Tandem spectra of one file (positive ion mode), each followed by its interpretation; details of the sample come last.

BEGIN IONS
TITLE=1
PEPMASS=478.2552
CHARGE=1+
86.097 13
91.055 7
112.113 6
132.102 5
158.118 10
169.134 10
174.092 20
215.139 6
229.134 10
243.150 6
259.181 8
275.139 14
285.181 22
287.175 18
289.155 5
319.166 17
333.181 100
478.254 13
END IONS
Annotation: Best ion formula, uncertain: C24H36N3O7+. RT 5.3 min.

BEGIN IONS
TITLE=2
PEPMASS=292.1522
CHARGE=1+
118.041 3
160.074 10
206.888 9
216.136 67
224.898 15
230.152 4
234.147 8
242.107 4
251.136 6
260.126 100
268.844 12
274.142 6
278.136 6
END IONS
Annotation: Mass differences fit CH4O to 260.126. Ion C14H23NNaO4+, likely [M+Na]+ of C14H23NO4; structure open. RT 5.3 min.

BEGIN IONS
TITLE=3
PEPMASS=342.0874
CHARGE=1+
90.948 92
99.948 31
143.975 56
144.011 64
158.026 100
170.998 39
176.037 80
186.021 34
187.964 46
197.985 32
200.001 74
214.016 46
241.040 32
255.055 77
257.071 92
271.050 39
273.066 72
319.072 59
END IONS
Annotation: Reads as iron adduct ion (FeC13H22N2O5+). RT 5.2 min.

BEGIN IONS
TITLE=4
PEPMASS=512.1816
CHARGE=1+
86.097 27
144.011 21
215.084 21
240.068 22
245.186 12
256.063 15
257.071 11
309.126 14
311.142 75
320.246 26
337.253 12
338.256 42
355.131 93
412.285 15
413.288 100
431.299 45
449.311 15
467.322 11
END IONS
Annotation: By mass alone: 86.097 C5H12N+. Commonly read as 86.097 (leucine or isoleucine immonium), though other structures fit. No formula scored well. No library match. RT 5.3 min.

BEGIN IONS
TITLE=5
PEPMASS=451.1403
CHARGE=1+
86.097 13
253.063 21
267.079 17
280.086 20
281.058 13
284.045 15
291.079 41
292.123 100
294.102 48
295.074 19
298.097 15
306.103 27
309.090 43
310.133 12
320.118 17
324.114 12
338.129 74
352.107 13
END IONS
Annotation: By mass alone: 86.097 C5H12N+. No formula scored well. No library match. RT 5.2 min.

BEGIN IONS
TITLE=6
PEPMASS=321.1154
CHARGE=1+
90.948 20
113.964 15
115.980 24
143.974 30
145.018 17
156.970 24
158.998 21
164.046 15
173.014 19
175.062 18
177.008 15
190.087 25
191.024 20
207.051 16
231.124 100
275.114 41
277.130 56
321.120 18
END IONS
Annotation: Reads as iron adduct ion (FeC16H25O3+). RT 5.3 min.

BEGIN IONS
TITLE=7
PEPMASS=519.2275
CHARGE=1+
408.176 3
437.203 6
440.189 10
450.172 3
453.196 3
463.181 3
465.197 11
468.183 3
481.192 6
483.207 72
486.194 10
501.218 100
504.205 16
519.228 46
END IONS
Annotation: Mass differences fit H2O to 501.218, 2 H2O to 483.207, 3 H2O to 465.197. Formula candidates: C33H31N2O4+ (score 0.61, explains 95%). The first would be C33H30N2O4 as [M+H]+. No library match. RT 5.3 min.

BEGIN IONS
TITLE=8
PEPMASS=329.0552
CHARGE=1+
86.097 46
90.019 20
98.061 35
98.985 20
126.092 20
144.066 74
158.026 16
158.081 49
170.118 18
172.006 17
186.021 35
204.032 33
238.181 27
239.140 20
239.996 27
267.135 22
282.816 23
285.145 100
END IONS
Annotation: By mass alone: 158.081 C7H12NO3+, 144.066 C6H10NO3+, 126.092 C7H12NO+, 98.061 C5H8NO+, 86.097 C5H12N+. Commonly read as 86.097 (leucine or isoleucine immonium), though other structures fit. No formula scored well. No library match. RT 5.2 min.

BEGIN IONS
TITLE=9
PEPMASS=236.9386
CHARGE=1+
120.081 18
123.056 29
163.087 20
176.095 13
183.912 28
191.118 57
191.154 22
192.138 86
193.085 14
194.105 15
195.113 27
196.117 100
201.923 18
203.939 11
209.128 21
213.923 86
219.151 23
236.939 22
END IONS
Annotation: Reads as inorganic or metal-containing ion. This scan alone may not settle the call. RT 5.2 min.

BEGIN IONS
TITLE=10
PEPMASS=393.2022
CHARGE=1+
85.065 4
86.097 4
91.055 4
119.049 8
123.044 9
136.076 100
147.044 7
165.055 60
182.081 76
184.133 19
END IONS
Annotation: Ion C20H29N2O6+, likely [M+H]+ of C20H28N2O6; structure open. Class: Carboxylic acids and derivatives. RT 5.3 min.

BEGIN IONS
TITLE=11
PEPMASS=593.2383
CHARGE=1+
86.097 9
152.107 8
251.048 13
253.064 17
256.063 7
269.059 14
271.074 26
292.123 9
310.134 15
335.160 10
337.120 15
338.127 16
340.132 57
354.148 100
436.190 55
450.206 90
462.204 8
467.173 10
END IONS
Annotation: By mass alone: 152.107 C9H14NO+, 86.097 C5H12N+. No formula scored well. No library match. RT 5.2 min.

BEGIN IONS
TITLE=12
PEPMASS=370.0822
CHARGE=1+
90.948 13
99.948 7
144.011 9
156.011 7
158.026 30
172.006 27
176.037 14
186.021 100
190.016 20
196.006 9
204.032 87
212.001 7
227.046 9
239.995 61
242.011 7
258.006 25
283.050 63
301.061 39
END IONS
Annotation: Reads as iron adduct ion (FeC14H22N2O6+). RT 5.2 min.

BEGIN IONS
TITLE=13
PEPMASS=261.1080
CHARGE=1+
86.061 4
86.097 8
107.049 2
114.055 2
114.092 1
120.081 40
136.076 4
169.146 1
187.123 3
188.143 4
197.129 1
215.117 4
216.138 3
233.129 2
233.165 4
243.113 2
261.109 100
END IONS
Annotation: By mass alone: 86.097 C5H12N+, 86.061 C4H8NO+. Commonly read as 86.097 (leucine or isoleucine immonium), though other structures fit. Formula candidates: C10H17N2O6+ (score 0.21, explains 59%). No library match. RT 5.3 min.

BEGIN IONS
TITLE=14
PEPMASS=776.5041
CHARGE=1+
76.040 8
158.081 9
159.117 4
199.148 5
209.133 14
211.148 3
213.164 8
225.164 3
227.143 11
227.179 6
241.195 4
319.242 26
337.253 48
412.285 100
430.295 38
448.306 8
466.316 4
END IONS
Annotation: By mass alone: 158.081 C7H12NO3+, 76.040 C2H6NO2+. No formula scored well. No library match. RT 5.4 min.

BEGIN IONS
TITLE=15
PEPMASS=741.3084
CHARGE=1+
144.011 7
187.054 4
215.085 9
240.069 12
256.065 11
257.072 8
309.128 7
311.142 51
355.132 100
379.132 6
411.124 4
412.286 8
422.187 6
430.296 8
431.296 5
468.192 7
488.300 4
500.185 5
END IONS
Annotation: Formula candidates: C34H49N2O16+ (score 0.13, explains 96%). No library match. RT 5.3 min.

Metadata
Acquired on: Q Exactive
Sample metadata: extract: PPL SPE, acidified to pH 2; run type: medium control; method: native ESI with post-column iron addition; medium: iron-free medium
Study: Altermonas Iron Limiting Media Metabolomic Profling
